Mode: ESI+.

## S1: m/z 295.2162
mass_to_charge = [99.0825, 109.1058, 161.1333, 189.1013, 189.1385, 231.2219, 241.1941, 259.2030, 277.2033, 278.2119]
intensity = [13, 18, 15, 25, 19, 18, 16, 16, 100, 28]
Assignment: By mass alone: 161.1333 C12H17+. Formula: undetermined. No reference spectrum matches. tR 316 s.

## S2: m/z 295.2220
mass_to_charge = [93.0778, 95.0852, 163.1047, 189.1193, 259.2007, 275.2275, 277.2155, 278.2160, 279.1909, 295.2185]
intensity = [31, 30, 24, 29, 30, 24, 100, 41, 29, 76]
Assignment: Losses from the precursor: 2 H2O to 259.2007. By mass alone: 95.0852 C7H11+. Formula: undetermined. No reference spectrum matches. tR 320 s.

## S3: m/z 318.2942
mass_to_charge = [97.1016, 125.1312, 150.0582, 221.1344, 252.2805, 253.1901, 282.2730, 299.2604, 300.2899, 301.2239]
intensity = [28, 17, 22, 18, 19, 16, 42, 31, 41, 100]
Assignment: Losses from the precursor: 2 H2O to 282.2730. By mass alone: 97.1016 C7H13+. Formula: undetermined. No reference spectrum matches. tR 323 s.

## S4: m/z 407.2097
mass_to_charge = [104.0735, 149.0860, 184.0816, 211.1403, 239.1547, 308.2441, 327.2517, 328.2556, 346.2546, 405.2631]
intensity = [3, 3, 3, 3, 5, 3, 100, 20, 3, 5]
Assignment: Ion formula probably C17H36NaO7S+. This scan alone may not settle the call. (p = 0.61). tR 336 s.
Ranked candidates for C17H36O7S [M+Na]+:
2-[2-(2-undecoxyethoxy)ethoxy]ethyl hydrogen sulfate, CCCCCCCCCCCOCCOCCOCCOS(=O)(=O)O, p=24%
not listed, p=76%
Fragment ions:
m/z 327.2517 C17H36NaO4+ (loss of SO3)

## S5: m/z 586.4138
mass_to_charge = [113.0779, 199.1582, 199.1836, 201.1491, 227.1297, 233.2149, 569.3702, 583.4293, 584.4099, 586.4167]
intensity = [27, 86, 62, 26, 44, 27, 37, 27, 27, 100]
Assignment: The ion is C28H60NO11+. This scan alone may not settle the call. tR 341 s.

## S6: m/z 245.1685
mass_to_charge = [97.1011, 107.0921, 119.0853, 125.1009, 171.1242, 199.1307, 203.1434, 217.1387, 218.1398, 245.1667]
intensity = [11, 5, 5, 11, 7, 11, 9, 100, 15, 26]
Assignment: Losses from the precursor: C2H4 to 217.1387. By mass alone: 97.1011 C7H13+. Formula: undetermined. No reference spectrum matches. tR 341 s.

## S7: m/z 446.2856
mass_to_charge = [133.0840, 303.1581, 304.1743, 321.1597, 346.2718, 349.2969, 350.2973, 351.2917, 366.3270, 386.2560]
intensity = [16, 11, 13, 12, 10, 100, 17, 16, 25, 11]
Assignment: Losses from the precursor: SO3 to 366.3270. Formula: undetermined. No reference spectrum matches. tR 344 s.

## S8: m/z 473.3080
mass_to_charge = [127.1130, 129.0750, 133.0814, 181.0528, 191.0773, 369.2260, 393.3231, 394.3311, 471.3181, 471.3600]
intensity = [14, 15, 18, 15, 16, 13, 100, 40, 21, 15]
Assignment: By mass alone: 127.1130 C8H15O+. Formula: undetermined. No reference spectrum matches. tR 349 s.

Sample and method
Organism or sample type: Homo sapiens
Mass spectrometer: maXis
Preparation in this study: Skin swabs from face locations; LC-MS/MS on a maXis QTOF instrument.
Sample: treatment: Colgate facial cleanser; material: facial skin swab; time: day 1, 4 hours after first use
Data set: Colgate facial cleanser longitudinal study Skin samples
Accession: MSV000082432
